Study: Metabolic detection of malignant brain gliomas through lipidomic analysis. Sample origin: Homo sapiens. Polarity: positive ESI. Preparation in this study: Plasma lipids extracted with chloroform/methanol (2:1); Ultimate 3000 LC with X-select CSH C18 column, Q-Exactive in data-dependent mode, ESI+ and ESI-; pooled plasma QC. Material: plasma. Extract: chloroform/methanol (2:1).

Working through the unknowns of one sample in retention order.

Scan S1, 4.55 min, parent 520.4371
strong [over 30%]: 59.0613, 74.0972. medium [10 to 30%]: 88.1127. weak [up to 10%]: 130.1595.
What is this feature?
Small ions: 88.1127 C5H14N+, 74.0972 C4H12N+, 59.0613 C2H7N2+. No formula scored well. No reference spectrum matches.

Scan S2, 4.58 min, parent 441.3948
strong [over 30%]: 57.0709 [C4H9+], 59.0613, 71.0862 [C5H11+], 85.1019 [C6H13+], 101.0603 [C5H9O2+], 111.0446 [C6H7O2+], 129.0549 [C6H9O3+], 147.0657 [C6H11O4+]. weak [up to 10%]: 74.0969, 88.1125, 102.1285, 142.0011, 311.2582 [C19H35O3+].
What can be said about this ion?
Likely formula C27H52O4 ([M+H]+, ion C27H53O4+). Likely class: Fatty Acyls.
Possible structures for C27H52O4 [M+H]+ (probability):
14% CCCCCCCCCCCCCOC(=O)CCCCC(=O)OCCCCCCCC (in silico)
86% none of these

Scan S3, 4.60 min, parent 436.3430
strong [over 30%]: 149.0235 [C8H5O3+]. medium [10 to 30%]: 71.0863 [C5H11+], 167.0342 [C8H7O4+]. weak [up to 10%]: 57.0708 [C4H9+], 113.1329, 150.0270, 279.1605.
What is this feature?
Likely formula C26H42O4 ([M+NH4]+, ion C26H46NO4+). Likely class: Benzene and substituted derivatives.
Possible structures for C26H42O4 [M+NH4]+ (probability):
11% Dinonyl phthalate, CCCCCCCCCOC(=O)c1ccccc1C(=O)OCCCCCCCCC
5% Octyl decyl phthalate, CCCCCCCCCCOC(=O)c1ccccc1C(=O)OCCCCCCCC
4% 1-O-heptyl 2-O-undecyl benzene-1,2-dicarboxylate, CCCCCCCCCCCOC(=O)c1ccccc1C(=O)OCCCCCCC
3% bis(2-ethylheptyl) benzene-1,2-dicarboxylate, CCCCCC(CC)COC(=O)c1ccccc1C(=O)OCC(CC)CCCCC
77% none of these

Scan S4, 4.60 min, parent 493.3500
strong [over 30%]: 493.3507 [C27H50NaO6+ precursor]. medium [10 to 30%]: 57.0708 [C4H9+], 127.1121 [C8H15O+], 327.2532, 349.2354 [C19H34NaO4+]. weak [up to 10%]: 67.0551 [C5H7+], 85.1019, 102.1285, 109.1018 [C8H13+], 128.1159, 328.2564, 350.2378.
Which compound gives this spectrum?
Best ion formula, uncertain: C27H50NaO6+.

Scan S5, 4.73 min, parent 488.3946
strong [over 30%]: 57.0708 [C4H9+], 127.1121 [C8H15O+], 327.2533 [C19H35O4+]. medium [10 to 30%]: 109.1016 [C8H13+]. weak [up to 10%]: 67.0551 [C5H7+], 328.2553.
Which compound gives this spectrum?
Best ion formula, uncertain: C27H54NO6+.

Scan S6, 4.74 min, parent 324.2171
strong [over 30%]: 149.0236 [C8H5O3+]. medium [10 to 30%]: 205.0860. weak [up to 10%]: 57.0707, 150.0272, 279.1594.
What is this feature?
[M+NH4]+ of C18H26O4; a weak lead is 2-O-(3-methylbutyl) 1-O-pentyl benzene-1,2-dicarboxylate, CCCCCOC(=O)c1ccccc1C(=O)OCCC(C)C or something close to it. Likely class: Benzene and substituted derivatives.

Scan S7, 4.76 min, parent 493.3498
strong [over 30%]: 493.3503 [C27H50NaO6+ precursor]. medium [10 to 30%]: 57.0708 [C4H9+], 127.1120 [C8H15O+], 327.2529, 349.2353 [C19H34NaO4+]. weak [up to 10%]: 59.0612, 67.0550 [C5H7+], 71.0862 [C5H11+], 85.1017 [C6H13+], 102.1283, 109.1019 [C8H13+], 139.0892, 147.8554, 149.0236 [C8H5O3+], 164.1792, 200.2494, 328.2530, 372.2770.
What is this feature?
Best ion formula, uncertain: C27H50NaO6+.

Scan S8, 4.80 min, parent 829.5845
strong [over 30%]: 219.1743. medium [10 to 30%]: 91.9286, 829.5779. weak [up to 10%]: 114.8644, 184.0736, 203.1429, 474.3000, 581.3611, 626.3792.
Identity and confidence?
Best ion formula, uncertain: C45H83NO10P+. The selected precursor is its M+1 isotope peak.

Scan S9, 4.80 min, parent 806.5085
strong [over 30%]: 152.0069 [C3H3N3NaO3+], 219.1746 [C15H23O+], 370.1738, 806.5079 [C48H69N3NaO6+ precursor]. medium [10 to 30%]: 203.1443 [C14H19O+], 220.1773, 241.1565, 588.3415 [C33H47N3NaO5+]. weak [up to 10%]: 184.0746 [C10H11NNaO+], 371.1737 [C22H24N2NaO2+], 396.2057, 562.5183.
Best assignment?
Tentatively Irganox 3114, CC(C)(C)c1cc(Cn2c(=O)n(Cc3cc(C(C)(C)C)c(O)c(C(C)(C)C)c3)c(=O)n(Cc3cc(C(C)(C)C)c(O)c(C(C)(C)C)c3)c2=O)cc(C(C)(C)C)c1O (C48H69N3O6, [M+Na]+). Likely class: Benzene and substituted derivatives.
Possible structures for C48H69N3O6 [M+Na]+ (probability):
69% Irganox 3114, CC(C)(C)c1cc(Cn2c(=O)n(Cc3cc(C(C)(C)C)c(O)c(C(C)(C)C)c3)c(=O)n(Cc3cc(C(C)(C)C)c(O)c(C(C)(C)C)c3)c2=O)cc(C(C)(C)C)c1O
31% none of these

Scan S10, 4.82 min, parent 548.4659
strong [over 30%]: 88.1127 [C5H14N+], 102.1283 [C6H16N+], 548.4660 [C32H63NNaO4+ precursor]. medium [10 to 30%]: 59.0612, 74.0971 [C4H12N+], 116.1439 [C7H18N+]. weak [up to 10%]: 60.0816 [C3H10N+], 65.0400, 85.1022 [C6H13+], 138.0234, 202.9313, 204.8670, 211.2407.
Annotation?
Likely formula C32H63NO4 ([M+Na]+, ion C32H63NNaO4+). This ion alone may not settle the call.

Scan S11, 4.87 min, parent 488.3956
strong [over 30%]: 57.0708 [C4H9+], 127.1121 [C8H15O+], 327.2533 [C19H35O4+]. medium [10 to 30%]: 109.1017 [C8H13+], 328.2565. weak [up to 10%]: 67.0552 [C5H7+], 128.1155.
Best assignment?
Best ion formula, uncertain: C27H54NO6+.

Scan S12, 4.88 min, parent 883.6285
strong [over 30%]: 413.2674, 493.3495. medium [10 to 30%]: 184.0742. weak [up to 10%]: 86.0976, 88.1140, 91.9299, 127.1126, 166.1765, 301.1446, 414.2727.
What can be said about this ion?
Small ions: 127.1126 C8H15O+, 86.0976 C5H12N+. No formula scored well. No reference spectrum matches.

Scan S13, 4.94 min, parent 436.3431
strong [over 30%]: 149.0236 [C8H5O3+]. medium [10 to 30%]: 71.0863 [C5H11+], 167.0341 [C8H7O4+]. weak [up to 10%]: 57.0708 [C4H9+], 113.1331, 150.0270, 279.1592.
Best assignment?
Likely formula C26H42O4 ([M+NH4]+, ion C26H46NO4+). Likely class: Benzene and substituted derivatives.
Possible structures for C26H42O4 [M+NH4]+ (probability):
11% Dinonyl phthalate, CCCCCCCCCOC(=O)c1ccccc1C(=O)OCCCCCCCCC
5% Octyl decyl phthalate, CCCCCCCCCCOC(=O)c1ccccc1C(=O)OCCCCCCCC
4% 1-O-heptyl 2-O-undecyl benzene-1,2-dicarboxylate, CCCCCCCCCCCOC(=O)c1ccccc1C(=O)OCCCCCCC
3% bis(2-ethylheptyl) benzene-1,2-dicarboxylate, CCCCCC(CC)COC(=O)c1ccccc1C(=O)OCC(CC)CCCCC
77% none of these

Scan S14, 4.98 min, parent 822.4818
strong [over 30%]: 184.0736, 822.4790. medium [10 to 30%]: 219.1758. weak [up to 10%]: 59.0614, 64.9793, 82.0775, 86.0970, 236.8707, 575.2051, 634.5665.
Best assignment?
Small ions: 86.0970 C5H12N+, 59.0614 C2H7N2+. No formula scored well. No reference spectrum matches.

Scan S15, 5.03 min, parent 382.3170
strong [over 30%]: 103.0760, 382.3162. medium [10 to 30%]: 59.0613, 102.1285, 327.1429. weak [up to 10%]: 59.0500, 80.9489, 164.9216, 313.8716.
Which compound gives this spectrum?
Small ions: 103.0760 C5H11O2+, 102.1285 C6H16N+, 59.0613 C2H7N2+, 59.0500 C3H7O+. No formula scored well. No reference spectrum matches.

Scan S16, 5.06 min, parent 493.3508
strong [over 30%]: 102.1283, 493.3507 [C27H50NaO6+ precursor]. medium [10 to 30%]: 57.0708 [C4H9+], 71.0863 [C5H11+], 85.1019 [C6H13+], 127.1119 [C8H15O+], 149.0237 [C8H5O3+], 327.2532, 349.2352 [C19H34NaO4+]. weak [up to 10%]: 58.0742, 59.0612, 60.0815, 67.0550 [C5H7+], 86.1049, 88.1125, 90.9772, 91.9292, 99.1177, 103.1317, 109.1017 [C8H13+], 141.1633, 150.0272, 167.0344 [C8H7O4+], 198.0998, 288.9225, 328.2560, 331.2125, 350.2371.
What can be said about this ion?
The ion is C27H50NaO6+. Likely class: Glycerolipids.

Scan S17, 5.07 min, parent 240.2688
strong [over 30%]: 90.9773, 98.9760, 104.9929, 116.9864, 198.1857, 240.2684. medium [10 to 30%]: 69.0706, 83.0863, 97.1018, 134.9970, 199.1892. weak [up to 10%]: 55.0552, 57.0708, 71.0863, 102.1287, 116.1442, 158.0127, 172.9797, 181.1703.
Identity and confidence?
The ion is C16H34N+. A better scan would help confirm this. Much of the strong signal is not assigned to this ion.

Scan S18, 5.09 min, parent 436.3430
strong [over 30%]: 149.0236 [C8H5O3+]. medium [10 to 30%]: 71.0864 [C5H11+], 167.0340 [C8H7O4+]. weak [up to 10%]: 57.0708 [C4H9+], 113.1328, 150.0270, 279.1592 [C16H23O4+].
Identity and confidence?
Likely formula C26H42O4 ([M+NH4]+, ion C26H46NO4+). Likely class: Benzene and substituted derivatives.
Possible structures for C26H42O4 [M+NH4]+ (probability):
11% Dinonyl phthalate, CCCCCCCCCOC(=O)c1ccccc1C(=O)OCCCCCCCCC
5% Octyl decyl phthalate, CCCCCCCCCCOC(=O)c1ccccc1C(=O)OCCCCCCCC
4% 1-O-heptyl 2-O-undecyl benzene-1,2-dicarboxylate, CCCCCCCCCCCOC(=O)c1ccccc1C(=O)OCCCCCCC
3% bis(2-ethylheptyl) benzene-1,2-dicarboxylate, CCCCCC(CC)COC(=O)c1ccccc1C(=O)OCC(CC)CCCCC
77% none of these

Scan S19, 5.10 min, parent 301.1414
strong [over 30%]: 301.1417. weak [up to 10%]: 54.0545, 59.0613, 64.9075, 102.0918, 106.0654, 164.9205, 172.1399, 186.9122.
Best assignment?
Best ion formula, uncertain: C16H22NaO4+. Possibly formed in the source.
